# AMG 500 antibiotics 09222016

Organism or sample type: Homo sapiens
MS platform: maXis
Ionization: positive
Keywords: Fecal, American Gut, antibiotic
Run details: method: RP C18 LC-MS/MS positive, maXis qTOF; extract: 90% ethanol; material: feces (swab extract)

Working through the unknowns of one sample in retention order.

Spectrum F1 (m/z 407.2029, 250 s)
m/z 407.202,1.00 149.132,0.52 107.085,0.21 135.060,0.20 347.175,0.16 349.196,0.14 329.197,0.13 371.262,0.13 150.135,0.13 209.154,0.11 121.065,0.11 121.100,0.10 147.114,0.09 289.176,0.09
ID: Small ions: 149.132 C11H17+, 121.100 C9H13+, 107.085 C8H11+.

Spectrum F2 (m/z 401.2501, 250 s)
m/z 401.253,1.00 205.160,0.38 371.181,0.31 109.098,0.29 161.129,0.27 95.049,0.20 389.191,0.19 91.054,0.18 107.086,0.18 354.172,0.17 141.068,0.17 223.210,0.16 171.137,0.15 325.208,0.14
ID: Small ions: 95.049 C6H7O+, 91.054 C7H7+. Commonly read as 91.054 (benzyl or tropylium), though other structures fit.

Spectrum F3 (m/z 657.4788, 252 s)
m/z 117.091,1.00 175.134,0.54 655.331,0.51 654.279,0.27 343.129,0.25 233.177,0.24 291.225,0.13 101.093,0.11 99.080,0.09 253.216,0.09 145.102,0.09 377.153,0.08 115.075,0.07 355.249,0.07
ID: [M+H]+ of C33H68O12, probably PPG (11), CC(O)COC(C)COC(C)COC(C)COC(C)COC(C)COC(C)COC(C)COC(C)COC(C)COC(C)CO.

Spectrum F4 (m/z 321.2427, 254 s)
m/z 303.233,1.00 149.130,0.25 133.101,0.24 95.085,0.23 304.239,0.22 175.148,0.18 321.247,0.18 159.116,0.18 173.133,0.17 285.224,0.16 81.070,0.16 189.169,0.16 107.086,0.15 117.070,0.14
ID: Composition C20H33O3+; not identified further.

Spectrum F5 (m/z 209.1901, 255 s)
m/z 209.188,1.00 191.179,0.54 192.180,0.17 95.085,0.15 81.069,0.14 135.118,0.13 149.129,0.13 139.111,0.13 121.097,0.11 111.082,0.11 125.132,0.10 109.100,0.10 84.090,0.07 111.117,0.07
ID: Losses from the precursor: H2O to 191.179. Small ions: 139.111 C9H15O+, 125.132 C9H17+, 109.100 C8H13+, 95.085 C7H11+, 81.069 C6H9+.

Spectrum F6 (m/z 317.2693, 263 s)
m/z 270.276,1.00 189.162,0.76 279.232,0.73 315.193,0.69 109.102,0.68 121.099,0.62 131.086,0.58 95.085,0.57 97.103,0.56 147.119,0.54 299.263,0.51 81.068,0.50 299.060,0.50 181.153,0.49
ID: Best ion formula, uncertain: C18H37O4+. Some main peaks are unassigned, so the spectrum may be mixed.

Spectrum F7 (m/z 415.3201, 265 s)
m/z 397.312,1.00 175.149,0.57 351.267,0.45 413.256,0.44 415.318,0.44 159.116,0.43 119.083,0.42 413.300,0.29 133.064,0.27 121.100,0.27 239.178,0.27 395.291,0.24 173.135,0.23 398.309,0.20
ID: Composition C27H43O3+; not identified further.

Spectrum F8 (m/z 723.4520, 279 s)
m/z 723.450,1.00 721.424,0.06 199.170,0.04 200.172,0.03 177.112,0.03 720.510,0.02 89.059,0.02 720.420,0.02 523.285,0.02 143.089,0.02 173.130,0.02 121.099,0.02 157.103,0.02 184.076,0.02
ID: Best ion formula, uncertain: C34H68NaO14+. This ion alone may not settle the call.

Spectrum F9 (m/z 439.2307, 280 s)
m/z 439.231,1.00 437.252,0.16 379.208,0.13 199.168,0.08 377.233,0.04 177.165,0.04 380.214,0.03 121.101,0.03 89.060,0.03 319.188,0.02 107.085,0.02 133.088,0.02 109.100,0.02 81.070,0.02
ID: Losses from the precursor: C2H4O2 to 379.208. C21H36NaO8+; most likely C21H36O8 as [M+Na]+. No structure assigned.

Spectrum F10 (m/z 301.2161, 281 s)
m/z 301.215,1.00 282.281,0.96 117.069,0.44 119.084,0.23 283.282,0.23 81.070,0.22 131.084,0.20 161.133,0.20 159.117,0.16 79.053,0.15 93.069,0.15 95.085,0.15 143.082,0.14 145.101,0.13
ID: Composition C20H29O2+; not identified further.
Chance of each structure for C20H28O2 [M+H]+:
- 0.07 Etynodiol, C#CC1(O)CCC2C3CCC4=CC(O)CCC4C3CCC21C
- 0.04 Norvinisterone, C=CC1(O)CCC2C3CCC4=CC(=O)CCC4C3CCC21C
- 0.03 Norgesterone, C=CC1(O)CCC2C3CCC4=C(CCC(=O)C4)C3CCC21C
- 0.86 other

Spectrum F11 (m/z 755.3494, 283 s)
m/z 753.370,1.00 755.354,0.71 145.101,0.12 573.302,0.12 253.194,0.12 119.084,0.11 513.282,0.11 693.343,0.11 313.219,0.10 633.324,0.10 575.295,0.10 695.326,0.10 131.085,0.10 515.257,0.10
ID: Small ions: 145.101 C11H13+, 131.085 C10H11+.

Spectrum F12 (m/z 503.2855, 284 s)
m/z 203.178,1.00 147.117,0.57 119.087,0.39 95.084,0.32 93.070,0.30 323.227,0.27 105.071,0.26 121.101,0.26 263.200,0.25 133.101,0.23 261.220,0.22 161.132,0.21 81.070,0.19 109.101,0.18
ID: Best ion formula, uncertain: C25H43O10+. This ion alone may not settle the call.

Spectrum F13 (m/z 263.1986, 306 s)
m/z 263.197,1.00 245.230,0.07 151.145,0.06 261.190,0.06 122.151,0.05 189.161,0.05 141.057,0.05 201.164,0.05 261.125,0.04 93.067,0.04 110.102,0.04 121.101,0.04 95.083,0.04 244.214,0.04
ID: Best ion formula, uncertain: C15H28NaO2+. This ion alone may not settle the call.

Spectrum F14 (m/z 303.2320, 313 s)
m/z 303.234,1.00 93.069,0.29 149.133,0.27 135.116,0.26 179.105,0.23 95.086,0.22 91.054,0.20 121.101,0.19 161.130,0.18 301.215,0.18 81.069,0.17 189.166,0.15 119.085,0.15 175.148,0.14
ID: Small ions: 121.101 C9H13+, 119.085 C9H11+, 95.086 C7H11+, 91.054 C7H7+. Commonly read as 91.054 (benzyl or tropylium), though other structures fit.

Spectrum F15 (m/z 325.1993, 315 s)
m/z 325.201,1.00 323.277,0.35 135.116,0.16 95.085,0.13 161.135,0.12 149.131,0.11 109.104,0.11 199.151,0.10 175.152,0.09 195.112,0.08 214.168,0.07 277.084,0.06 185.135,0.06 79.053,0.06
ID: Small ions: 95.085 C7H11+.
